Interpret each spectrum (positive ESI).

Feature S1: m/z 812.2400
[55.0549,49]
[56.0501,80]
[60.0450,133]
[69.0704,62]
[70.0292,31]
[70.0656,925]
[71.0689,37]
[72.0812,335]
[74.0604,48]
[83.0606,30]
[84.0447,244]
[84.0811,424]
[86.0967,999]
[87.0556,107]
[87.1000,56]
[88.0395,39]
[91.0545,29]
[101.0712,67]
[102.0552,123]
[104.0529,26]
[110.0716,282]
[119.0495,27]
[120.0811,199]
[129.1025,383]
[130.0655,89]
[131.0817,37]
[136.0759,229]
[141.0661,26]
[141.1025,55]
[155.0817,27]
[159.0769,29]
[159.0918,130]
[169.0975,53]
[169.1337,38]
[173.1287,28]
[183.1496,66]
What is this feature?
Low-mass fragments fit 169.0975 C8H13N2O2+, 159.0918 C10H11N2+, 141.1025 C7H13N2O+, 136.0759 C8H10NO+, 130.0655 C9H8N+, 129.1025 C6H13N2O+, 120.0811 C8H10N+, 110.0716 C5H8N3+, 102.0552 C4H8NO2+, 101.0712 C4H9N2O+, 87.0556 C3H7N2O+, 86.0967 C5H12N+, 84.0811 C5H10N+, 84.0447 C4H6NO+, 72.0812 C4H10N+, 70.0656 C4H8N+, 69.0704 C5H9+, 60.0450 C2H6NO+, 56.0501 C3H6N+. Possible markers: 136.0759 (tyrosine immonium), 120.0811 (phenylalanine immonium), 110.0716 (histidine immonium). No confident formula. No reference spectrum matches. Observed at 263 s.

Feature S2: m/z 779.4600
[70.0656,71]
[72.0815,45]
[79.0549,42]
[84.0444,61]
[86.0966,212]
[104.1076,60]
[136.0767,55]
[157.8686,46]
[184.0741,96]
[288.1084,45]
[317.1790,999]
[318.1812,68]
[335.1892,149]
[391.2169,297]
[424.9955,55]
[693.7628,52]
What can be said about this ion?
Low-mass fragments fit 104.1076 C5H14NO+, 86.0966 C5H12N+, 84.0444 C4H6NO+, 70.0656 C4H8N+. No confident formula. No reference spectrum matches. Observed at 415 s.

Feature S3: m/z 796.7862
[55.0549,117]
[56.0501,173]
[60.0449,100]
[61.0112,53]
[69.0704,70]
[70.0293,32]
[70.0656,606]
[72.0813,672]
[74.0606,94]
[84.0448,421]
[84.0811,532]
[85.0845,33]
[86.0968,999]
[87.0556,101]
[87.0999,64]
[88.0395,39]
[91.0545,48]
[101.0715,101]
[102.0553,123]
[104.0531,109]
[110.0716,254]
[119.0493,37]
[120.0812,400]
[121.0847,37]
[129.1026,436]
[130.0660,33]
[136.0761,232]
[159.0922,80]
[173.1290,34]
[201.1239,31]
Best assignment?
Low-mass fragments fit 159.0922 C10H11N2+, 136.0761 C8H10NO+, 129.1026 C6H13N2O+, 120.0812 C8H10N+, 110.0716 C5H8N3+, 102.0553 C4H8NO2+, 101.0715 C4H9N2O+, 87.0556 C3H7N2O+, 86.0968 C5H12N+, 84.0811 C5H10N+, 84.0448 C4H6NO+, 74.0606 C3H8NO+, 72.0813 C4H10N+, 70.0656 C4H8N+, 69.0704 C5H9+, 60.0449 C2H6NO+, 56.0501 C3H6N+, 55.0549 C4H7+. Possible markers: 136.0761 (tyrosine immonium), 120.0812 (phenylalanine immonium), 110.0716 (histidine immonium). No confident formula. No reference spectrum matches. Observed at 280 s.

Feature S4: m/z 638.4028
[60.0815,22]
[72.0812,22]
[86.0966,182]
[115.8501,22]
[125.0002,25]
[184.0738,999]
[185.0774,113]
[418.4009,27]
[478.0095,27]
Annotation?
Tentatively the lipid PC 23:1;O2 (C31H60NO10P, [M+H]+). Observed at 423 s.
Peak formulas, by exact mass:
  86.0966 C5H12N+
  184.0738 C5H15NO4P+

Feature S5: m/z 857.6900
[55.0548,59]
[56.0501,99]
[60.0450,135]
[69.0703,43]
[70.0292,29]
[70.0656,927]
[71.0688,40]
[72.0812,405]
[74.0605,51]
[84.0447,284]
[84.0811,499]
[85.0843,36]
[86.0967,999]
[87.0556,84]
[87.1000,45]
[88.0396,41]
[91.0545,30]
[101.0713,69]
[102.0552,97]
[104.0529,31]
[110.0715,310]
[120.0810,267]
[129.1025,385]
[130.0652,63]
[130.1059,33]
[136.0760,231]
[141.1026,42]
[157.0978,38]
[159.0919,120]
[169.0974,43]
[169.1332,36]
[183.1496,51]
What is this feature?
Low-mass fragments fit 159.0919 C10H11N2+, 136.0760 C8H10NO+, 130.0652 C9H8N+, 129.1025 C6H13N2O+, 120.0810 C8H10N+, 110.0715 C5H8N3+, 102.0552 C4H8NO2+, 101.0713 C4H9N2O+, 87.0556 C3H7N2O+, 86.0967 C5H12N+, 84.0811 C5H10N+, 84.0447 C4H6NO+, 74.0605 C3H8NO+, 72.0812 C4H10N+, 70.0656 C4H8N+, 60.0450 C2H6NO+, 56.0501 C3H6N+, 55.0548 C4H7+. Possible markers: 136.0760 (tyrosine immonium), 120.0810 (phenylalanine immonium), 110.0715 (histidine immonium). No confident formula. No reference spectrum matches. Observed at 267 s.

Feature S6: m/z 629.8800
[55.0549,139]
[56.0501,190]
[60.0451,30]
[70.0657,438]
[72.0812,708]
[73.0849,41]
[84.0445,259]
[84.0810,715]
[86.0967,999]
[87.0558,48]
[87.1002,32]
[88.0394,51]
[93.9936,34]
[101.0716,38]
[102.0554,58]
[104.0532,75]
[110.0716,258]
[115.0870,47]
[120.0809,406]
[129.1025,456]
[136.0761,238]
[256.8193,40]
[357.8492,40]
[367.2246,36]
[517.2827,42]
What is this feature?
Low-mass fragments fit 136.0761 C8H10NO+, 129.1025 C6H13N2O+, 120.0809 C8H10N+, 110.0716 C5H8N3+, 102.0554 C4H8NO2+, 88.0394 C3H6NO2+, 86.0967 C5H12N+, 84.0810 C5H10N+, 84.0445 C4H6NO+, 72.0812 C4H10N+, 70.0657 C4H8N+, 56.0501 C3H6N+, 55.0549 C4H7+. Possible markers: 136.0761 (tyrosine immonium), 120.0809 (phenylalanine immonium), 110.0716 (histidine immonium). No confident formula. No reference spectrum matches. Observed at 293 s.

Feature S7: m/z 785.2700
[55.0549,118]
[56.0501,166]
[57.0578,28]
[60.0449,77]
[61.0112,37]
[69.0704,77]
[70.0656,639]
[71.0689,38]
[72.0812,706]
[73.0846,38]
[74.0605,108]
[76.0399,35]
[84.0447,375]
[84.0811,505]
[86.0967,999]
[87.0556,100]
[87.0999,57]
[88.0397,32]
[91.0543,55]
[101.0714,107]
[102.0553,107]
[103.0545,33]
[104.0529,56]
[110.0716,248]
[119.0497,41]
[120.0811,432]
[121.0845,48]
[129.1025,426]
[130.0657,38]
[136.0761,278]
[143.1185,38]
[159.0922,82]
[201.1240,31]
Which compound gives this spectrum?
Low-mass fragments fit 159.0922 C10H11N2+, 136.0761 C8H10NO+, 129.1025 C6H13N2O+, 120.0811 C8H10N+, 110.0716 C5H8N3+, 102.0553 C4H8NO2+, 101.0714 C4H9N2O+, 91.0543 C7H7+, 87.0556 C3H7N2O+, 86.0967 C5H12N+, 84.0811 C5H10N+, 84.0447 C4H6NO+, 74.0605 C3H8NO+, 72.0812 C4H10N+, 70.0656 C4H8N+, 69.0704 C5H9+, 60.0449 C2H6NO+, 56.0501 C3H6N+, 55.0549 C4H7+. Possible markers: 136.0761 (tyrosine immonium), 120.0811 (phenylalanine immonium), 110.0716 (histidine immonium). No confident formula. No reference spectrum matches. Observed at 287 s.

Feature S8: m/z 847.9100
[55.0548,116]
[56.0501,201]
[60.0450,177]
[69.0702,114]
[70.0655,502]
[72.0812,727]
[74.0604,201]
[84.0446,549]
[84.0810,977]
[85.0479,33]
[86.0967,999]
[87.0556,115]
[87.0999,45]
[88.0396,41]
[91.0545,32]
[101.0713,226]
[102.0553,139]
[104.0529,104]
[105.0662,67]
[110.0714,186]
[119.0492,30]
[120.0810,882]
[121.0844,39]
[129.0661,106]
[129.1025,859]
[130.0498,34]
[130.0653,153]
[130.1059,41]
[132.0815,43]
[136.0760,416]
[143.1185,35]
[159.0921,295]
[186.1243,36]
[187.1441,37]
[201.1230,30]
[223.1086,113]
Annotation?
Low-mass fragments fit 159.0921 C10H11N2+, 136.0760 C8H10NO+, 130.0653 C9H8N+, 129.1025 C6H13N2O+, 129.0661 C5H9N2O2+, 120.0810 C8H10N+, 110.0714 C5H8N3+, 105.0662 C3H9N2O2+, 102.0553 C4H8NO2+, 101.0713 C4H9N2O+, 87.0556 C3H7N2O+, 86.0967 C5H12N+, 84.0810 C5H10N+, 84.0446 C4H6NO+, 74.0604 C3H8NO+, 72.0812 C4H10N+, 70.0655 C4H8N+, 69.0702 C5H9+, 60.0450 C2H6NO+, 56.0501 C3H6N+, 55.0548 C4H7+. Possible markers: 159.0921 (tryptophan immonium), 136.0760 (tyrosine immonium), 130.0653 (indole methylene). No confident formula. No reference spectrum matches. Observed at 240 s.

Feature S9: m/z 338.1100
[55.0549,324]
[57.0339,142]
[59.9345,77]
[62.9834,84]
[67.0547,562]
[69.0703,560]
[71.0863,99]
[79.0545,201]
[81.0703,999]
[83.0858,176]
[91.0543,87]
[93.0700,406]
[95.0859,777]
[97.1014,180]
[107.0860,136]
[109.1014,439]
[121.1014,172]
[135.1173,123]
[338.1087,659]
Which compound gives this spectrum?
Low-mass fragments fit 135.1173 C10H15+, 121.1014 C9H13+, 109.1014 C8H13+, 107.0860 C8H11+, 97.1014 C7H13+, 95.0859 C7H11+, 93.0700 C7H9+, 91.0543 C7H7+, 83.0858 C6H11+, 81.0703 C6H9+, 79.0545 C6H7+, 71.0863 C5H11+, 69.0703 C5H9+, 67.0547 C5H7+, 57.0339 C3H5O+, 55.0549 C4H7+. No confident formula. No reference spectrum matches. Observed at 423 s.

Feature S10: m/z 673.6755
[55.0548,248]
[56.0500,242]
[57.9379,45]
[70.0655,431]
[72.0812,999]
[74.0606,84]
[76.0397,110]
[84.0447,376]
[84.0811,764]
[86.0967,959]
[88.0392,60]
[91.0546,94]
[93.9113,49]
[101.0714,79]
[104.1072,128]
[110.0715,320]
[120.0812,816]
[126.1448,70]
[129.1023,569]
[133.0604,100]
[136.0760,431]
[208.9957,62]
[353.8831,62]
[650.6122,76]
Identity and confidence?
Low-mass fragments fit 136.0760 C8H10NO+, 129.1023 C6H13N2O+, 120.0812 C8H10N+, 110.0715 C5H8N3+, 104.1072 C5H14NO+, 101.0714 C4H9N2O+, 91.0546 C7H7+, 88.0392 C3H6NO2+, 86.0967 C5H12N+, 84.0811 C5H10N+, 84.0447 C4H6NO+, 76.0397 C2H6NO2+, 74.0606 C3H8NO+, 72.0812 C4H10N+, 70.0655 C4H8N+, 56.0500 C3H6N+, 55.0548 C4H7+. Possible markers: 136.0760 (tyrosine immonium), 120.0812 (phenylalanine immonium), 110.0715 (histidine immonium). No confident formula. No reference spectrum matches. Observed at 362 s.

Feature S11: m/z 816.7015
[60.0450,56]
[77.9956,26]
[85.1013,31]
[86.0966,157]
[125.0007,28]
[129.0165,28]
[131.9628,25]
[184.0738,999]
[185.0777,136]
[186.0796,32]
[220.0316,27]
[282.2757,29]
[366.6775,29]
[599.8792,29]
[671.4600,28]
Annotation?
Low-mass fragments fit 86.0966 C5H12N+, 60.0450 C2H6NO+. No confident formula. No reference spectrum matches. Observed at 482 s.

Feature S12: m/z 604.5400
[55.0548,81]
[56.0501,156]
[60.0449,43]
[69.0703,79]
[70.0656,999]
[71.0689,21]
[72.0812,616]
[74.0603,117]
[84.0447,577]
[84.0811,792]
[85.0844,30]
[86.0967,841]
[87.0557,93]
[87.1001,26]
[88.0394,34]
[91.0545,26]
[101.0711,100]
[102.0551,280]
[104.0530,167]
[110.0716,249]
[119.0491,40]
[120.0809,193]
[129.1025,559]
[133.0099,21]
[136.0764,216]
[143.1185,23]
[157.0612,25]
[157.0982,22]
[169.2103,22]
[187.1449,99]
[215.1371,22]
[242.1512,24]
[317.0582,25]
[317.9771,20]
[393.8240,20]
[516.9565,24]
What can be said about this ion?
Low-mass fragments fit 136.0764 C8H10NO+, 129.1025 C6H13N2O+, 120.0809 C8H10N+, 110.0716 C5H8N3+, 102.0551 C4H8NO2+, 101.0711 C4H9N2O+, 87.0557 C3H7N2O+, 86.0967 C5H12N+, 84.0811 C5H10N+, 84.0447 C4H6NO+, 74.0603 C3H8NO+, 72.0812 C4H10N+, 70.0656 C4H8N+, 69.0703 C5H9+, 56.0501 C3H6N+, 55.0548 C4H7+. Possible markers: 136.0764 (tyrosine immonium), 120.0809 (phenylalanine immonium), 110.0716 (histidine immonium). No confident formula. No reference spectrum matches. Observed at 222 s.

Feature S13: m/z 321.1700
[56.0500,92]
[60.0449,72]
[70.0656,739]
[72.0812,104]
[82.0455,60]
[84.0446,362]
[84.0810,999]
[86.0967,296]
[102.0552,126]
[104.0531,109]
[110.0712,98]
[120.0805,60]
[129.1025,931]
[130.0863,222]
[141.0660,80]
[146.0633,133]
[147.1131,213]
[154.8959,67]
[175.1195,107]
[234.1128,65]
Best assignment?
Low-mass fragments fit 147.1131 C6H15N2O2+, 141.0660 C6H9N2O2+, 130.0863 C6H12NO2+, 129.1025 C6H13N2O+, 120.0805 C8H10N+, 110.0712 C5H8N3+, 102.0552 C4H8NO2+, 86.0967 C5H12N+, 84.0810 C5H10N+, 84.0446 C4H6NO+, 72.0812 C4H10N+, 70.0656 C4H8N+, 60.0449 C2H6NO+, 56.0500 C3H6N+. Possible markers: 86.0967 (leucine or isoleucine immonium), 84.0810 (lysine or pipecolate immonium), 84.0446 (glutamate or glutamine fragment). No confident formula. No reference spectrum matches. Observed at 28 s.

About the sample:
Organism or sample type: Mus musculus
Acquired on: Q Exactive
Material: ileum
Extract: methanol-water (1:1)
Method: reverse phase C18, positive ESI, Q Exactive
Study: ABX 3D Mouse Plates 1-16
